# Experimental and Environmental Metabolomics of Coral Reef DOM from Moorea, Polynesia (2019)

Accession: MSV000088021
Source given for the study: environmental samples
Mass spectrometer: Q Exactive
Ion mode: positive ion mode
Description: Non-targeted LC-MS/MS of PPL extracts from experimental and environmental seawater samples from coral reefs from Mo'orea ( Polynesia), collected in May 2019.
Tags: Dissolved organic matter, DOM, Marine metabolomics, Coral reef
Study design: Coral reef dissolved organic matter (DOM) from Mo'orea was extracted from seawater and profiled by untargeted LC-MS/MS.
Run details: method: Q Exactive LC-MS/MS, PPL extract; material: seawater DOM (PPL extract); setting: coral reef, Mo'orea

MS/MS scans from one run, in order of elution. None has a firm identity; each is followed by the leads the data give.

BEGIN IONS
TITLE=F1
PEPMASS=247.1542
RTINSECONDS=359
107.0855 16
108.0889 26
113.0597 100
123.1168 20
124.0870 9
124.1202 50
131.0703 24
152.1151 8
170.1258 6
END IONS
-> Likely formula C12H22O5 ([M+H]+, ion C12H23O5+). (p = 0.83).
Annotated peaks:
131.0703 C6H11O3+
123.1168 C9H15+
113.0597 C6H9O2+
107.0855 C8H11+

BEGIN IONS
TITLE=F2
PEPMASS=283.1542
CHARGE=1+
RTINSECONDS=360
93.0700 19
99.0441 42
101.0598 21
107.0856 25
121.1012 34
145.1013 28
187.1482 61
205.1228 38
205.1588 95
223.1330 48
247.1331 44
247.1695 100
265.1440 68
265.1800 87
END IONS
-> Likely formula C15H22O5 ([M+H]+, ion C15H23O5+). (p = 0.86).
Annotated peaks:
265.1440 C15H21O4+
247.1331 C15H19O3+
223.1330 C13H19O3+
205.1588 C14H21O+
205.1228 C13H17O2+
187.1482 C14H19+
145.1013 C11H13+
121.1012 C9H13+
107.0856 C8H11+
101.0598 C5H9O2+
99.0441 C5H7O2+
93.0700 C7H9+

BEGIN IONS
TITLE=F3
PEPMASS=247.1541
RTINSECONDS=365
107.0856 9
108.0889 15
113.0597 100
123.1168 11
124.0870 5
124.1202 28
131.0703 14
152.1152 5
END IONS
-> Likely formula C12H22O5 ([M+H]+, ion C12H23O5+). (p = 0.83).
Annotated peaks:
131.0703 C6H11O3+
123.1168 C9H15+
113.0597 C6H9O2+
107.0856 C8H11+
